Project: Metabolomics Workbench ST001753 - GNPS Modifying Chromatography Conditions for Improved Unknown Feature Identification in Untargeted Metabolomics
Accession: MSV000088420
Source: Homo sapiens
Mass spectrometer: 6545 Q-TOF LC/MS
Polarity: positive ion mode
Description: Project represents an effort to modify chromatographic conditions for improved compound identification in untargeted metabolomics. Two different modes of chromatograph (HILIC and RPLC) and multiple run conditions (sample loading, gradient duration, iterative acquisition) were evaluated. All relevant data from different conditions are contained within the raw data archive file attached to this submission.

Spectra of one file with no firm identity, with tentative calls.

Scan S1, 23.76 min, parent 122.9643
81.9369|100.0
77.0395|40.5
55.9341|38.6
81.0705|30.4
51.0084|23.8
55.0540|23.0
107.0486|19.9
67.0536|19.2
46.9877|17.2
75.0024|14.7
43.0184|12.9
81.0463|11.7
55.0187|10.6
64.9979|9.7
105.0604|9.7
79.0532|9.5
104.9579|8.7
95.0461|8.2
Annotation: No annotation.

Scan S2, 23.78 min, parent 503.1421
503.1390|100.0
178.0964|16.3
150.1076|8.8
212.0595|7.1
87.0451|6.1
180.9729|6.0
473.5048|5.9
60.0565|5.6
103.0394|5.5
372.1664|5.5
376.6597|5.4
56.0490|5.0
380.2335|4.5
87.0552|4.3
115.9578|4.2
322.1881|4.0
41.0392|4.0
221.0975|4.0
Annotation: Low-mass fragments fit 103.0394 C4H7O3+, 87.0552 C3H7N2O+, 56.0490 C3H6N+, 41.0392 C3H5+.

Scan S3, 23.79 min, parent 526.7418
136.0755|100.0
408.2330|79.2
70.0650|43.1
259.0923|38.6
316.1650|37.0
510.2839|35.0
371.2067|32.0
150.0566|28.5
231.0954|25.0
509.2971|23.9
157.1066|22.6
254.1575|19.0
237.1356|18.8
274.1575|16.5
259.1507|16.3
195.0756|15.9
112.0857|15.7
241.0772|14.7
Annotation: Low-mass fragments fit 136.0755 C8H10NO+, 70.0650 C4H8N+.

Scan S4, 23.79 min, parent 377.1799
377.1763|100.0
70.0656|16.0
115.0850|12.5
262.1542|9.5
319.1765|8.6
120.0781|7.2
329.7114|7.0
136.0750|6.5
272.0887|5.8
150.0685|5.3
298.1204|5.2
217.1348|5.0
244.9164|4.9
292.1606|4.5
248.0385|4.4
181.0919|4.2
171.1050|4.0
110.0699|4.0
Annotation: Low-mass fragments fit 70.0656 C4H8N+.

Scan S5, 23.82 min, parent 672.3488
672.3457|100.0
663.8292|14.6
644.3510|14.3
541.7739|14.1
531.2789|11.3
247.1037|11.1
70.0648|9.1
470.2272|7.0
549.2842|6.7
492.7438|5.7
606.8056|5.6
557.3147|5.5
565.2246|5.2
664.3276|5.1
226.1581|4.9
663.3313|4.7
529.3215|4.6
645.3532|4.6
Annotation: Low-mass fragments fit 70.0648 C4H8N+.

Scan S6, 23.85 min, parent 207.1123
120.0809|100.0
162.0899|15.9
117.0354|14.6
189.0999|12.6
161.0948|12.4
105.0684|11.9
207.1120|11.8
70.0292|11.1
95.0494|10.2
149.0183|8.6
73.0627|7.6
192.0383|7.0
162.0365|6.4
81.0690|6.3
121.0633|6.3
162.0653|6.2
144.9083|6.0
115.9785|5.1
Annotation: Ion C11H15N2O2+, likely [M+H]+ of C11H14N2O2; structure open. Estimated probability 0.87.
Possible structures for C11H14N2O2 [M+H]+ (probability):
- 17% 2-acetamido-3-phenylpropanamide, CC(=O)NC(Cc1ccccc1)C(N)=O
- 83% something else
Peaks:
- 207.1120 C11H15N2O2+ (precursor)
- 120.0809 C8H10N+ loss of C3H5NO2
- 95.0494 C6H7O+
- 81.0690 C6H9+
- 70.0292 C3H4NO+

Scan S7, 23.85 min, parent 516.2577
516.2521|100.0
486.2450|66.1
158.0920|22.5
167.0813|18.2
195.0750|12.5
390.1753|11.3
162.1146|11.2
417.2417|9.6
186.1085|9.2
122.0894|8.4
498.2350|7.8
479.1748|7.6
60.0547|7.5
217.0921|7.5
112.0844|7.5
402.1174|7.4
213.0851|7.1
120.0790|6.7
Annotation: Low-mass fragments fit 167.0813 C8H11N2O2+, 158.0920 C6H12N3O2+.

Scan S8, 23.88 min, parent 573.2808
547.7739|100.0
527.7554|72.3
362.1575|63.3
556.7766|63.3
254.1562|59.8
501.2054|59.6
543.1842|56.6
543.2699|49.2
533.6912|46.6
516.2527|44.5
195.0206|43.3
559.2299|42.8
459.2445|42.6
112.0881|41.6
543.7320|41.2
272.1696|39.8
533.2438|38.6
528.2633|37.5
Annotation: Losses from the precursor: CH2O to 543.2699.

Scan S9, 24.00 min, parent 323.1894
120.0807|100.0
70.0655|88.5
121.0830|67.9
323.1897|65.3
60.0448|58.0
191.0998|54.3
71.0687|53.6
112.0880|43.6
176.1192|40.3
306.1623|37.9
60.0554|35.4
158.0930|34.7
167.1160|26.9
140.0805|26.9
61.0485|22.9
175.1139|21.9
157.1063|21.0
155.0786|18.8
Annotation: Losses from the precursor: NH3 to 306.1623. Low-mass fragments fit 120.0807 C8H10N+, 70.0655 C4H8N+, 60.0448 C2H6NO+.

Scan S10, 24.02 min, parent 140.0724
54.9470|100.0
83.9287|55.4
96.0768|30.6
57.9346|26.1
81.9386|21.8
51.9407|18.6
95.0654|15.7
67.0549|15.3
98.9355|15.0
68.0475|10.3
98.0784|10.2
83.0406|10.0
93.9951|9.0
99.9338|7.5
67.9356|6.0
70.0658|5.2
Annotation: Low-mass fragments fit 70.0658 C4H8N+, 67.0549 C5H7+.

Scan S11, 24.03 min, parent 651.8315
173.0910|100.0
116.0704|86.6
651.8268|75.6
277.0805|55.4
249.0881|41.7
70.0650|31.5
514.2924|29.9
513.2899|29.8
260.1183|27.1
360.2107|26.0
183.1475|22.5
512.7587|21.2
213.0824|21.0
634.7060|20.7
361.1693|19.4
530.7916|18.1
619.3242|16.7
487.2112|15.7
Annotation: Low-mass fragments fit 173.0910 C7H13N2O3+, 116.0704 C5H10NO2+, 70.0650 C4H8N+.

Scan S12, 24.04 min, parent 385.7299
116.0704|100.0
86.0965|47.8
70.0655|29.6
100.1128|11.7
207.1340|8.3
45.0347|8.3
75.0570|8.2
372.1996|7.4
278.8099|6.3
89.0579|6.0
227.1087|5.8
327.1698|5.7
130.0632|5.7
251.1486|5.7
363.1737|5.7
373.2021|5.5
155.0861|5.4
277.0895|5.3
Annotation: Low-mass fragments fit 155.0861 C12H11+, 116.0704 C5H10NO2+, 100.1128 C6H14N+, 86.0965 C5H12N+, 70.0655 C4H8N+.

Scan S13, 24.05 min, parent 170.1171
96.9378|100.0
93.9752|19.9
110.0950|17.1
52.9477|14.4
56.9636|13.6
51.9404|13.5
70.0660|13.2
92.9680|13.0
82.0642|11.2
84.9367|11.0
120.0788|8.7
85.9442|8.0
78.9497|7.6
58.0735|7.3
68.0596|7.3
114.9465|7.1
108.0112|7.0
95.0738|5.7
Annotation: Best ion formula, uncertain: C9H16NO2+. Some main peaks are unassigned, so the spectrum may be mixed.

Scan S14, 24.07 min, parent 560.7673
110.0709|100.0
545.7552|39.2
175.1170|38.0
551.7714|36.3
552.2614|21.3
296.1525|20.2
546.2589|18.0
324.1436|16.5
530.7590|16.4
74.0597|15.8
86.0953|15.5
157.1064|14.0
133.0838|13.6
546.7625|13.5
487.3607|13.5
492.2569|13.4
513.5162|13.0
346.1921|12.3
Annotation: Losses from the precursor: CH2O to 530.7590. Low-mass fragments fit 110.0709 C5H8N3+, 74.0597 C3H8NO+.

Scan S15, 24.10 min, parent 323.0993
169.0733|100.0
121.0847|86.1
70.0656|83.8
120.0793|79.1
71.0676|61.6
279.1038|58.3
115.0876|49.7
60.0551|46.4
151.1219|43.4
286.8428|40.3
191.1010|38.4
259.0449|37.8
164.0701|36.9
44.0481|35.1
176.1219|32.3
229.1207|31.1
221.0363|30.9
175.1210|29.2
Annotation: Best ion formula, uncertain: C16H16N2NaO4+.

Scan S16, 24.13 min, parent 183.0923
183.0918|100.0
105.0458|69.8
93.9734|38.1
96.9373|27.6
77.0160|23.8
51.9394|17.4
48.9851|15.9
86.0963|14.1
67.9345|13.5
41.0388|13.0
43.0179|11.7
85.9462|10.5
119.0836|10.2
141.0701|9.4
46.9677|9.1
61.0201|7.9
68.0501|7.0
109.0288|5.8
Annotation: Losses from the precursor: C6H6 to 105.0458. Low-mass fragments fit 141.0701 C11H9+, 41.0388 C3H5+.

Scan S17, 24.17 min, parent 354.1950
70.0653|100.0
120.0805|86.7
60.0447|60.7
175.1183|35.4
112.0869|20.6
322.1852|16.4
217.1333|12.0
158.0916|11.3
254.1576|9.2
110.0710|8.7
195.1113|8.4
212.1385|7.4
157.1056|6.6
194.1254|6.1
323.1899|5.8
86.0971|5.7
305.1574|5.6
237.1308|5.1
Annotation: Low-mass fragments fit 158.0916 C6H12N3O2+, 120.0805 C8H10N+, 110.0710 C5H8N3+, 86.0971 C5H12N+, 70.0653 C4H8N+, 60.0447 C2H6NO+. Ranked ion formulas (unconfirmed): C16H28N5O2S+ (86% of fragment height).

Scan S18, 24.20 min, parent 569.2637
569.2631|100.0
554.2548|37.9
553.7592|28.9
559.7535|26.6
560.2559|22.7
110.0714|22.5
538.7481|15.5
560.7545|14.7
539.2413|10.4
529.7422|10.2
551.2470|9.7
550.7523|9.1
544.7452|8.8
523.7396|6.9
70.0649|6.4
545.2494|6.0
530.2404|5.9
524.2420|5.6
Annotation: Losses from the precursor: CH3NO to 524.2420. Low-mass fragments fit 70.0649 C4H8N+.

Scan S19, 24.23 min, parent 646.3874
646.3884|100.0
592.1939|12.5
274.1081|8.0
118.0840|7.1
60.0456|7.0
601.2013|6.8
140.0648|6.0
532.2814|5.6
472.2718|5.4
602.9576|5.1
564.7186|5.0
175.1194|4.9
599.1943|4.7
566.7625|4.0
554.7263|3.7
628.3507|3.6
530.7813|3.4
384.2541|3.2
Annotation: No confident match or formula.

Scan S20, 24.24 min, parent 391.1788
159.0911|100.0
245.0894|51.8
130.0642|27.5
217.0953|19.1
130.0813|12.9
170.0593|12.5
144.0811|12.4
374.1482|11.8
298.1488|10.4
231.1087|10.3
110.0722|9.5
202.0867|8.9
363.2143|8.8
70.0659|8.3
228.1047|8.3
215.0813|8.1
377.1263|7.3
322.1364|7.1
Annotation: Low-mass fragments fit 159.0911 C10H11N2+, 144.0811 C10H10N+, 130.0642 C9H8N+, 70.0659 C4H8N+.

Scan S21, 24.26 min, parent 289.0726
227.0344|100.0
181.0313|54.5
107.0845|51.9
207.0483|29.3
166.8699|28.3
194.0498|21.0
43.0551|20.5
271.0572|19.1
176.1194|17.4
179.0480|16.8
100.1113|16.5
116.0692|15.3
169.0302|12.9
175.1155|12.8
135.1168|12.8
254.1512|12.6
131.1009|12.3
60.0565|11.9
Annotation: Low-mass fragments fit 135.1168 C10H15+, 107.0845 C8H11+.

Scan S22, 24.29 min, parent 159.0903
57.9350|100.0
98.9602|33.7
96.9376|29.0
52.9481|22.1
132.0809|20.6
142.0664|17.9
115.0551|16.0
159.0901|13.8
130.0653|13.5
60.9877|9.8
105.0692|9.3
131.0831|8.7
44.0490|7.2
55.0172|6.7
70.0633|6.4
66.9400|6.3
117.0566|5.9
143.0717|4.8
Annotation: Low-mass fragments fit 132.0809 C9H10N+, 130.0653 C9H8N+, 105.0692 C8H9+, 44.0490 C2H6N+.

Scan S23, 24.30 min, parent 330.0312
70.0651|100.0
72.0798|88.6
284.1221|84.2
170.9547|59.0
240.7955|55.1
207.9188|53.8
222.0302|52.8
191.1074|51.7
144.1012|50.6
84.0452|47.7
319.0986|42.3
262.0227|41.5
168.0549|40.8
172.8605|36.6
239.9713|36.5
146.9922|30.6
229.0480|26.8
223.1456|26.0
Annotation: Low-mass fragments fit 72.0798 C4H10N+, 70.0651 C4H8N+.

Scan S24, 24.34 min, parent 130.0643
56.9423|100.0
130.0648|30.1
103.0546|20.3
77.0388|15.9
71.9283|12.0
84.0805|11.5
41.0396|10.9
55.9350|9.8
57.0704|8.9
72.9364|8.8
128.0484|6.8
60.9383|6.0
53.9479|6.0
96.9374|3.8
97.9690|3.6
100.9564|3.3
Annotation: Losses from the precursor: HCN to 103.0546. Low-mass fragments fit 103.0546 C8H7+, 77.0388 C6H5+, 57.0704 C4H9+.

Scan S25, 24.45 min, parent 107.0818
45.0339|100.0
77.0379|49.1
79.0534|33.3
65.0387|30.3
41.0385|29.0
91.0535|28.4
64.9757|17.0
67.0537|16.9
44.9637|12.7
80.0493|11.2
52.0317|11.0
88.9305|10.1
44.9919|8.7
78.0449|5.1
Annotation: Low-mass fragments fit 45.0339 C2H5O+, 41.0385 C3H5+.
